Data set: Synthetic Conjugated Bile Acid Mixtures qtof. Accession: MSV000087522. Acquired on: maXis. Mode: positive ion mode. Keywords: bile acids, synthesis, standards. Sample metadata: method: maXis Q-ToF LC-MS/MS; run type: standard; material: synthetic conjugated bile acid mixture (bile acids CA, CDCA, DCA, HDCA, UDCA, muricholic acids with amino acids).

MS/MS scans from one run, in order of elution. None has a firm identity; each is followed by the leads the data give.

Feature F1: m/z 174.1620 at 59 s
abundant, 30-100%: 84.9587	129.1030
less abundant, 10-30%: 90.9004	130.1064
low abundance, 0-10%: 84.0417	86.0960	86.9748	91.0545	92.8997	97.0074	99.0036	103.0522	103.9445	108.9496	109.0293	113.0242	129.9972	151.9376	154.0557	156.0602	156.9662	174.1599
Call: No formula scored well. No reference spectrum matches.

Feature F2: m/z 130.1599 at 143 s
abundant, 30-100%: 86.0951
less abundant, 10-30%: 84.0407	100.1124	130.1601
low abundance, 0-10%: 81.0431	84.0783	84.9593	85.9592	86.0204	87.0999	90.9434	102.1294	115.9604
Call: Composition C8H20N+; not identified further. This scan alone may not settle the call.

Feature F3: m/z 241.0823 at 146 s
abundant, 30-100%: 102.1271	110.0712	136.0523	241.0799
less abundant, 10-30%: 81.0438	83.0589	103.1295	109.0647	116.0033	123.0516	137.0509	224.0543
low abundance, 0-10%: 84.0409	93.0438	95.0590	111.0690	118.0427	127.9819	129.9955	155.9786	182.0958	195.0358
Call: No formula scored well. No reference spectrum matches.

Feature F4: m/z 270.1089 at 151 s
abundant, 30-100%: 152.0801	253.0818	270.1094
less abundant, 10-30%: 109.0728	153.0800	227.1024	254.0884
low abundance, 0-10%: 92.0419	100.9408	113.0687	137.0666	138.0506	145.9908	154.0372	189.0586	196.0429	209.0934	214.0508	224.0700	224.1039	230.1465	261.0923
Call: Best ion formula, uncertain: C9H17N3NaO5+. This scan alone may not settle the call.
Assigned peaks: 113.0687 = C3H10N2NaO+; 152.0801 = C5H11N3NaO+; 224.1039 = C8H15N3NaO3+ (CH2O2 lost); 227.1024 = C8H16N2NaO4+ (HNCO lost); 253.0818 = C9H14N2NaO5+ (NH3 lost); 270.1094 = C9H17N3NaO5+ (precursor)

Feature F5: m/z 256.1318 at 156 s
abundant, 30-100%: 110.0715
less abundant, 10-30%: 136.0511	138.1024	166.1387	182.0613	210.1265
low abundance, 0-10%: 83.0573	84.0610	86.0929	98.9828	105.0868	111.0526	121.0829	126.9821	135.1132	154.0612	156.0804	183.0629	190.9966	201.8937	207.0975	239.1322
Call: Precursor loses CH2O2 to 210.1265. Candidate ion formulas, none certain: C11H18N3O4+ (score 0.13, explains 47%). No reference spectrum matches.

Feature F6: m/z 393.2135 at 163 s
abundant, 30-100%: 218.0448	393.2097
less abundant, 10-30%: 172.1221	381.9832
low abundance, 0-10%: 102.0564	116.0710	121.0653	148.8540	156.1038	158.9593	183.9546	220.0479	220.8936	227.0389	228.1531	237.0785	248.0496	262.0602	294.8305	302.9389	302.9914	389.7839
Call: Low-mass fragments fit 116.0710 C5H10NO2+, 102.0564 C4H8NO2+. No formula scored well. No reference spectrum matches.

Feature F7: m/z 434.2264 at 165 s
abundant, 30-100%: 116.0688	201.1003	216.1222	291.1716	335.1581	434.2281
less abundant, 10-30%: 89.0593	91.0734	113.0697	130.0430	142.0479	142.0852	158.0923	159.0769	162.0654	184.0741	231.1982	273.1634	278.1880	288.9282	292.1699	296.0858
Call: Low-mass fragments fit 89.0593 C4H9O2+. Possible markers: 89.0593 (polyethylene glycol unit). No formula scored well. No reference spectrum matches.

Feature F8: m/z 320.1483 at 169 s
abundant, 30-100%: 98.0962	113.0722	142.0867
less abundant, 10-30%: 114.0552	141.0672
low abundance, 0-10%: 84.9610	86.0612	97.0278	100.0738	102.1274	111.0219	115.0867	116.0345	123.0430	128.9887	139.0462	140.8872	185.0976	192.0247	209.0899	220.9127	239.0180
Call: Low-mass fragments fit 116.0345 C4H6NO3+, 115.0867 C5H11N2O+, 113.0722 C5H9N2O+, 98.0962 C6H12N+. No formula scored well. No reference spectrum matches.
